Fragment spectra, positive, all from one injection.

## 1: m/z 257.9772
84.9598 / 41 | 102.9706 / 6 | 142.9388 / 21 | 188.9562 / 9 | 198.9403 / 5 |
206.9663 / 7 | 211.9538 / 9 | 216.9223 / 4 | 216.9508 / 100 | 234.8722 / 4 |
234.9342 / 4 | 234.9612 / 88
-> Likely inorganic or metal-containing ion. Confidence 0.80.

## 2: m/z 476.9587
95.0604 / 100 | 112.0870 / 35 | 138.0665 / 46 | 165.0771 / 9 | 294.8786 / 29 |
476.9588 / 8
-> Ion formula probably C15H17Br2N4O4+. What was isolated is the M+2 isotope of that ion. Confidence 0.62.

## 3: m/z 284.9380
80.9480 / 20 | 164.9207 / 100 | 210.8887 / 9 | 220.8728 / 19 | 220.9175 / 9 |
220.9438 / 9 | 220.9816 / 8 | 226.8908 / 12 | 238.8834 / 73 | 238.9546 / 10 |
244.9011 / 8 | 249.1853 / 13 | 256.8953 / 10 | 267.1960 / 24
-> Likely inorganic or metal-containing ion. Confidence 0.80.

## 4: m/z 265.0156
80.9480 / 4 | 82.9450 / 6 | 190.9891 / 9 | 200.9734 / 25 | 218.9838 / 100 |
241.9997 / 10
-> Likely metal adduct ion. Confidence 0.66.

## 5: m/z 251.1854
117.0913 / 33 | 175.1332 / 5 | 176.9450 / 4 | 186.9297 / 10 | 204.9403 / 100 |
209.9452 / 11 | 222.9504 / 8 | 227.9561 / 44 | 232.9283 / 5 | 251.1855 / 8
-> Ion formula C12H27O5+; adduct and structure open. A better scan would help confirm this. Some main peaks are unassigned, so the spectrum may be mixed.

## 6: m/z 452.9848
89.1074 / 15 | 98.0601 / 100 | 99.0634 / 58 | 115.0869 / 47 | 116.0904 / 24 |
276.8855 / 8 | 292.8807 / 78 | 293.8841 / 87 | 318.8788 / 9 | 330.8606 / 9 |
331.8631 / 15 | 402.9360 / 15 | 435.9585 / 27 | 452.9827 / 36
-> Ion C14H20Br2N3O4+, likely [M+H]+ of C14H19Br2N3O4; structure open. What was isolated is the M+1 isotope of that ion. Confidence 0.91.

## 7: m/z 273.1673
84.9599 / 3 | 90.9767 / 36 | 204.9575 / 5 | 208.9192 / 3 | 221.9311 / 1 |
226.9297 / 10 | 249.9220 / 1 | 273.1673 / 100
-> Ion formula C12H26NaO5+; adduct and structure open. This ion alone may not settle the call.

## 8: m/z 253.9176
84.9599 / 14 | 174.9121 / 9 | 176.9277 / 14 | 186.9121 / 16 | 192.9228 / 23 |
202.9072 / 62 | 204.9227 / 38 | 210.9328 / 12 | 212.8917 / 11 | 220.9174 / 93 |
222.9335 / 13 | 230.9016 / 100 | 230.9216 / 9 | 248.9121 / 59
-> Likely inorganic or metal-containing ion. Confidence 0.80.

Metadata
Acquired on: Q Exactive
Preparation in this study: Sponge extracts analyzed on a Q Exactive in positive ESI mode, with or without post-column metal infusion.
This injection: method: positive mode, V/Ca/Mg infusion; material: sponge extract
Title: 06102022 QE pos-mode
Repository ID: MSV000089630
